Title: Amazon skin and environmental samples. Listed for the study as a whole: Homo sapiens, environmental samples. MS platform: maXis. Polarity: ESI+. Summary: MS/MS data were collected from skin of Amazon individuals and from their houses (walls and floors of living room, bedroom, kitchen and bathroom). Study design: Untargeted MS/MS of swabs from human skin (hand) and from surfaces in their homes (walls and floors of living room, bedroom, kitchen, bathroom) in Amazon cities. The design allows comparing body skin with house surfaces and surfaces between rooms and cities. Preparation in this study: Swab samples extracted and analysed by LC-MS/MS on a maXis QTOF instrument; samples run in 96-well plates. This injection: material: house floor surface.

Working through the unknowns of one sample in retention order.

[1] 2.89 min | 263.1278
111.0458 166 | 115.0369 271 | 133.0487 308 C5H9O4+ | 145.0641 307 C10H9O+ | 157.0642 367 C11H9O+ | 159.0785 175 | 173.0592 310 C11H9O2+ (C4H10O2 lost) | 185.0608 299 C12H9O2+ (C3H10O2 lost) | 185.0968 252 C13H13O+ (C2H6O3 lost) | 187.0738 608 | 188.0796 219 | 203.0709 999 C12H11O3+ (C3H8O lost) | 203.1057 473 C13H15O2+ (C2H4O2 lost) | 204.0735 168 | 215.1032 179 | 229.0737 282 | 245.1178 948 C15H17O3+ (H2O lost) | 246.1196 170
What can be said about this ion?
Ion C15H19O4+, likely [M+H]+ of C15H18O4; structure open. (p = 0.77)

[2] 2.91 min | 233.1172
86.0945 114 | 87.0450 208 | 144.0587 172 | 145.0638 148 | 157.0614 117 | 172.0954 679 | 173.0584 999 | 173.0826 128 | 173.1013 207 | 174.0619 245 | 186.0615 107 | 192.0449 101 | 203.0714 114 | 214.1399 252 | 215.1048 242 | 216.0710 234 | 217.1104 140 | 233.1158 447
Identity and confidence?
By mass alone: 87.0450 C4H7O2+.

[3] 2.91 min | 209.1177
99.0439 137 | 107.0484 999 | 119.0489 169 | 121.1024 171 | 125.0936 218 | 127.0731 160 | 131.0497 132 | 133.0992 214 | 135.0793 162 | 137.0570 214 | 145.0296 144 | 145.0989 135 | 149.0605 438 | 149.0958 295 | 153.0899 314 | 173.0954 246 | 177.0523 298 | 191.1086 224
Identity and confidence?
Ion C12H17O3+, likely [M+H]+ of C12H16O3; structure open.
